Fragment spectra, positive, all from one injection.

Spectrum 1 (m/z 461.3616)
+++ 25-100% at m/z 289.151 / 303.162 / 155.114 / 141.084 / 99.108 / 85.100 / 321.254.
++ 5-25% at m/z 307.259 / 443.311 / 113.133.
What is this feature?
Tentative composition C29H49O4+. A better scan would help confirm this. Some main peaks are unassigned, so the spectrum may be mixed. Retention 16.9 min.

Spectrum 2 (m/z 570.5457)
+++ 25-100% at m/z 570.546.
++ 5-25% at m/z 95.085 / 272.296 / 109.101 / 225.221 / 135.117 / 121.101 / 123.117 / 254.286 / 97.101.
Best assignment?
Low-mass fragments fit 135.117 C10H15+, 123.117 C9H15+, 121.101 C9H13+, 109.101 C8H13+, 97.101 C7H13+, 95.085 C7H11+. Retention 16.2 min.

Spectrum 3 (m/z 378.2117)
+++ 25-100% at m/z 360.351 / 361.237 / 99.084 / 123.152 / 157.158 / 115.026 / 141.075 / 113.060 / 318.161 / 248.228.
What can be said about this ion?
Unknown. Retention 16.8 min.

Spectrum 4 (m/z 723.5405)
+++ 25-100% at m/z 540.475 / 664.467 [C36H68NNaO6P+ loss of C3H9N].
++ 5-25% at m/z 146.982 [C2H5NaO4P+].
+ 0-5% at m/z 723.542 [C39H77N2NaO6P+ (precursor)] / 518.493 / 500.482.
Best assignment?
Tentatively the lipid SM 34:2;O2 (C39H77N2O6P, [M+Na]+). Estimated probability 0.55. Retention 16.5 min.

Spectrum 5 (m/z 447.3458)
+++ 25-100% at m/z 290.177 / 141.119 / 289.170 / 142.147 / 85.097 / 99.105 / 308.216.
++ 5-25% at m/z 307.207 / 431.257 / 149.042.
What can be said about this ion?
Tentative composition C28H47O4+. A better scan would help confirm this. Some main peaks are unassigned, so the spectrum may be mixed. Retention 16.2 min.

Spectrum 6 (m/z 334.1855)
+++ 25-100% at m/z 97.064 [C6H9O+] / 215.128 [C11H19O4+] / 113.059 [C6H9O2+] / 99.043 [C5H7O2+] / 101.059 [C5H9O2+] / 115.075 [C6H11O2+] / 169.085 [C9H13O3+] / 131.070 [C6H11O3+] / 316.190 / 111.080 [C7H11O+].
What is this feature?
Tentative composition C15H28NO7+. The call may need more than this one scan. Estimated probability 0.76. Retention 16.6 min.

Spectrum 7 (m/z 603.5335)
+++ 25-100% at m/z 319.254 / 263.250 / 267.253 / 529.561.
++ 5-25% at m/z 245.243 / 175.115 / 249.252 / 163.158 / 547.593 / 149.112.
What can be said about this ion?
The ion is C39H71O4+. A better scan would help confirm this. Retention 17.4 min.

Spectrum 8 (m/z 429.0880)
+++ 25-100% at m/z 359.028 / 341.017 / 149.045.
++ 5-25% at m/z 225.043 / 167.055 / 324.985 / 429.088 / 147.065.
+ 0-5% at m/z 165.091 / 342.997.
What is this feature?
Likely siloxane background ion. Estimated probability 0.95. Retention 16.6 min.

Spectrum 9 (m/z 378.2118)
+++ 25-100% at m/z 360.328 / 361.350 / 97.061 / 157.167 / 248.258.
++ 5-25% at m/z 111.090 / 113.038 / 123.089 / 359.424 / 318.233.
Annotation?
Tentative composition C17H32NO8+. A better scan would help confirm this. Some main peaks are unassigned, so the spectrum may be mixed. Retention 16.3 min.

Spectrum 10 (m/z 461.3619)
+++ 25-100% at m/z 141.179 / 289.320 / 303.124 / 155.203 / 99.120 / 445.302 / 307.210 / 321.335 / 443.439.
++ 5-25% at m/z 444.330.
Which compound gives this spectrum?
Tentative composition C29H49O4+. A better scan would help confirm this. Some main peaks are unassigned, so the spectrum may be mixed. Retention 16.5 min.

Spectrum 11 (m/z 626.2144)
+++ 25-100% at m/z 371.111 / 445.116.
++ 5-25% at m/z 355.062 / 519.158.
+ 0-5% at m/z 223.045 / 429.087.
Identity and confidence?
Likely siloxane background ion. A better scan would help confirm this. Estimated probability 0.93. Retention 16.3 min.

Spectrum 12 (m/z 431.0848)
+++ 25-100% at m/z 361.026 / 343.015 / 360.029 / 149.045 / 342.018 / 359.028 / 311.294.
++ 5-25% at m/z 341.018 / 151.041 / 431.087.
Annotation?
Likely metal adduct ion. Estimated probability 0.54. Retention 16.5 min.

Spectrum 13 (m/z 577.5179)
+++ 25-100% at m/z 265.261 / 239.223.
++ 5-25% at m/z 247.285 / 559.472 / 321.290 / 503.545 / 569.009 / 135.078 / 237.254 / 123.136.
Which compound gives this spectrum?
The ion is C37H69O4+. A better scan would help confirm this. Retention 16.8 min.

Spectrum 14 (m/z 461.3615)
+++ 25-100% at m/z 149.023 [C8H5O3+].
+ 0-5% at m/z 461.356 [C29H49O4+ (precursor)] / 445.925 / 167.033.
Best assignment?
Likely formula C29H48O4 ([M+H]+, ion C29H49O4+). Class: Benzene and substituted derivatives. Estimated probability 0.97. Retention 16.7 min.
Structure candidates for C29H48O4 [M+H]+, most likely first: 18% 1-O-decyl 2-O-undecyl benzene-1,2-dicarboxylate, CCCCCCCCCCCOC(=O)c1ccccc1C(=O)OCCCCCCCCCC | 13% 2-henicosoxycarbonylbenzoic acid, CCCCCCCCCCCCCCCCCCCCCOC(=O)c1ccccc1C(=O)O | 69% none of these

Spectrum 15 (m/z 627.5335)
+++ 25-100% at m/z 341.305 [C21H41O3+] / 627.533 [C41H71O4+ (precursor)] / 95.085 [C7H11+].
++ 5-25% at m/z 119.085 [C9H11+] / 203.179 [C15H23+] / 109.101 [C8H13+] / 133.101 [C10H13+] / 91.054 [C7H7+] / 105.070 [C8H9+] / 93.069 [C7H9+].
Identity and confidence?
Tentative composition C41H71O4+. Retention 17.1 min.

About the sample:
Sample origin: Homo sapiens
MS platform: LTQ Velos ETD
Study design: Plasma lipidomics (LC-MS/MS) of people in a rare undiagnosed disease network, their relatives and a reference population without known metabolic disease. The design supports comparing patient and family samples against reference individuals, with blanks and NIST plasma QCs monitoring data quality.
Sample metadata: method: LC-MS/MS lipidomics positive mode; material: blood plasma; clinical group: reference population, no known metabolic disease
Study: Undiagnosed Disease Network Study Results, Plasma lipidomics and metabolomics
